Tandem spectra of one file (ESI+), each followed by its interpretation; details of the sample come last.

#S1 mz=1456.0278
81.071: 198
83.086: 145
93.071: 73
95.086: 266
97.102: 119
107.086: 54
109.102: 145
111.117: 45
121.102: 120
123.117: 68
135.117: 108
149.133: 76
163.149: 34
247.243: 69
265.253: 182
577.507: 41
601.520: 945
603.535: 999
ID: Composition C81H149O17P2+; not identified further. Some main peaks are unassigned, so the spectrum may be mixed. tR 956 s. CE 25.

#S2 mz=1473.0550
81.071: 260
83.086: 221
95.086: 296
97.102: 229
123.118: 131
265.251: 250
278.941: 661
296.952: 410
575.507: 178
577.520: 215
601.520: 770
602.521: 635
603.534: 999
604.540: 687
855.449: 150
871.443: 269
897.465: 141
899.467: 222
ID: Composition C81H152NO17P2+; not identified further. This scan alone may not settle the call. Some main peaks are unassigned, so the spectrum may be mixed. tR 956 s. CE 25.

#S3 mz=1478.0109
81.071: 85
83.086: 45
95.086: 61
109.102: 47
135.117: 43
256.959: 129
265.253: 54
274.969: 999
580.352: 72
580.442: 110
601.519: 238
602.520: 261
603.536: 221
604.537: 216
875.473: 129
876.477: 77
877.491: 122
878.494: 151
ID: Tentative composition C81H148NaO17P2+. This scan alone may not settle the call. Some main peaks are unassigned, so the spectrum may be mixed. tR 959 s. CE 25.

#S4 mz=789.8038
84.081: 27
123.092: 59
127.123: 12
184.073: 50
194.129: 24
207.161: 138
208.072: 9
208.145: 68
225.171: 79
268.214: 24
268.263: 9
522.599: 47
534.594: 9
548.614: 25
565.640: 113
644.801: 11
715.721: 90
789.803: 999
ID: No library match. Formula: undetermined. Small ions: 123.092 C7H11N2+, 84.081 C5H10N+. Possible markers: 84.081 (lysine or pipecolate immonium). tR 960 s. CE 25.

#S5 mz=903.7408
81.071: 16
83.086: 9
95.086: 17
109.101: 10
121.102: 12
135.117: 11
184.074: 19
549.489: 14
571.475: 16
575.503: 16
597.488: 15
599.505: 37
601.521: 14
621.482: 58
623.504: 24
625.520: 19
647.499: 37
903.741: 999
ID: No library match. Formula: undetermined. Small ions: 121.102 C9H13+, 95.086 C7H11+, 83.086 C6H11+, 81.071 C6H9+. tR 968 s. CE 25.

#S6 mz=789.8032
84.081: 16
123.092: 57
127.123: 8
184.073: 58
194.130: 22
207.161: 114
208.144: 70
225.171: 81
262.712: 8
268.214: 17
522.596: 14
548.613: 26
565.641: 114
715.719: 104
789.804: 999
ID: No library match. Formula: undetermined. Small ions: 127.123 C7H15N2+, 123.092 C7H11N2+, 84.081 C5H10N+. tR 968 s. CE 25.

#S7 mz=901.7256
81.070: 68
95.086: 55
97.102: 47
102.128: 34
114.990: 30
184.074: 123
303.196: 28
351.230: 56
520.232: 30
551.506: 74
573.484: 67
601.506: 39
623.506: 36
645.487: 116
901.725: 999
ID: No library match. Formula: undetermined. Small ions: 102.128 C6H16N+, 97.102 C7H13+, 95.086 C7H11+, 81.070 C6H9+. tR 968 s. CE 25.

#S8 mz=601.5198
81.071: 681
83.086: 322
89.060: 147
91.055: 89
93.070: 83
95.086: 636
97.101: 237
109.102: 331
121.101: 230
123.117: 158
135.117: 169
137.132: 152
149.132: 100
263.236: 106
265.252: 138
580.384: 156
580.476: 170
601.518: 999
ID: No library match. Formula: undetermined. Small ions: 123.117 C9H15+, 109.102 C8H13+, 97.101 C7H13+, 95.086 C7H11+, 93.070 C7H9+, 91.055 C7H7+, 89.060 C4H9O2+, 83.086 C6H11+, 81.071 C6H9+. Possible markers: 89.060 (polyethylene glycol unit). tR 969 s. CE 25.

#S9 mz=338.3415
81.071: 158 [C6H9+]
83.086: 246 [C6H11+]
88.113: 430 [C5H14N+]
95.086: 179 [C7H11+]
97.102: 306 [C7H13+]
100.076: 95 [C5H10NO+]
109.101: 137 [C8H13+]
111.117: 203 [C8H15+]
114.091: 118 [C6H12NO+]
121.101: 107 [C9H13+]
123.117: 120 [C9H15+]
128.107: 98 [C7H14NO+]
135.117: 124 [C10H15+]
149.133: 154 [C11H17+]
163.148: 100 [C12H19+]
303.305: 265
321.315: 275
338.342: 999 [precursor]
ID: C22H44NO+; most likely C22H43NO as [M+H]+. No structure assigned. tR 969 s. CE 25.

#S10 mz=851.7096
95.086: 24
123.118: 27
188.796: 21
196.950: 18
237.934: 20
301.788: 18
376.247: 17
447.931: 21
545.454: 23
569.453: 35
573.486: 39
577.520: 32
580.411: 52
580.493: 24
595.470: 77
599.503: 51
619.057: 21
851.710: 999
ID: Tentative composition C53H96NaO6+. tR 970 s. CE 25.

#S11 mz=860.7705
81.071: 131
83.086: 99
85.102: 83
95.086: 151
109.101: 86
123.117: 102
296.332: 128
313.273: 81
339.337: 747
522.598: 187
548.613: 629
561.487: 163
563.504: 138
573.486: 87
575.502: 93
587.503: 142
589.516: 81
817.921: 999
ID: Composition C54H102NO6+; not identified further. The spectrum may be mixed. tR 976 s. CE 25.

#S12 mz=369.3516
81.070: 198 [C6H9+]
95.086: 181 [C7H11+]
97.101: 85 [C7H13+]
107.086: 74 [C8H11+]
109.102: 131 [C8H13+]
121.101: 100 [C9H13+]
135.117: 168 [C10H15+]
147.117: 238 [C11H15+]
149.133: 101 [C11H17+]
161.133: 347 [C12H17+]
163.148: 108 [C12H19+]
175.148: 168
189.164: 84 [C14H21+]
215.179: 161
243.210: 69
257.226: 69
259.241: 88
369.351: 999 [precursor]
ID: Tentatively 5-beta-cholestan-3-beta,6-beta-diol, CC(C)CCCC(C)C1CCC2C3CC(O)C4CC(O)CCC4(C)C3CCC12C or a related isomer (C27H48O2, [M+H-2H2O]+). tR 976 s. CE 25.
Possible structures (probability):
  Cholestan-3-One, CC(C)CCCC(C)C1CCC2C3CCC4CC(=O)CCC4(C)C3CCC12C as [M+H-H2O]+, p=0.14
  5-beta-cholestan-3-beta,6-beta-diol, CC(C)CCCC(C)C1CCC2C3CC(O)C4CC(O)CCC4(C)C3CCC12C as [M+H-2H2O]+, p=0.05
  CC(C)CCCC(C)C1CCC2C3CCC4CC(O)CC(O)C4(C)C3CCC12C as [M+H-2H2O]+, p=0.05
  5alpha-Hydroxycholesterol, CC(C)CCCC(C)C1CCC2C3CCC4(O)CC(O)CCC4(C)C3CCC12C as [M+H-2H2O]+, p=0.03
  5beta-cholestane-3alpha,7alpha-diol, CC(C)CCCC(C)C1CCC2C3C(O)CC4CC(O)CCC4(C)C3CCC12C as [M+H-2H2O]+, p=0.03
  other, p=0.70

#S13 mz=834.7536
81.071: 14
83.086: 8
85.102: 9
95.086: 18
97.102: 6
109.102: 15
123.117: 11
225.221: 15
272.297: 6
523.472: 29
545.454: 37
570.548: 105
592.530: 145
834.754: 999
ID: Tentative composition C52H100NO6+. tR 981 s. CE 25.

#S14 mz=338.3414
81.070: 239 [C6H9+]
83.086: 342 [C6H11+]
88.113: 508 [C5H14N+]
95.086: 292 [C7H11+]
97.102: 324 [C7H13+]
109.102: 205 [C8H13+]
111.117: 290 [C8H15+]
114.092: 183 [C6H12NO+]
121.101: 186 [C9H13+]
123.118: 115 [C9H15+]
125.096: 99 [C8H13O+]
128.107: 106 [C7H14NO+]
135.117: 248 [C10H15+]
137.133: 121 [C10H17+]
149.133: 129 [C11H17+]
303.303: 357
321.316: 379
338.342: 999 [precursor]
ID: C22H44NO+; most likely C22H43NO as [M+H]+. No structure assigned. tR 982 s. CE 25.

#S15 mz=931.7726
81.071: 15 [C6H9+]
83.086: 10 [C6H11+]
93.071: 8 [C7H9+]
95.086: 22 [C7H11+]
97.102: 9 [C7H13+]
109.102: 15 [C8H13+]
121.101: 12 [C9H13+]
135.117: 16 [C10H15+]
184.075: 12 [C9H12O4+•]
232.947: 11
265.253: 10 [C18H33O+]
603.534: 29 [C37H72NaO4+]
625.516: 45
627.536: 48
649.518: 99
651.533: 9
675.529: 8
931.772: 999 [precursor]
ID: Composition C59H104NaO6+; not identified further. tR 983 s. CE 25.

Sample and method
Organism or sample type: Homo sapiens
MS platform: Thermo Q Exactive Orbitrap
Medium: DMEM with 10% fetal bovine serum
Method: positive ion mode
Extract: methanol-chloroform lipid extraction
Genotype: STBD1 knockdown (shSTBD1)
Strain: RCC4
Material: renal cancer cells
Title: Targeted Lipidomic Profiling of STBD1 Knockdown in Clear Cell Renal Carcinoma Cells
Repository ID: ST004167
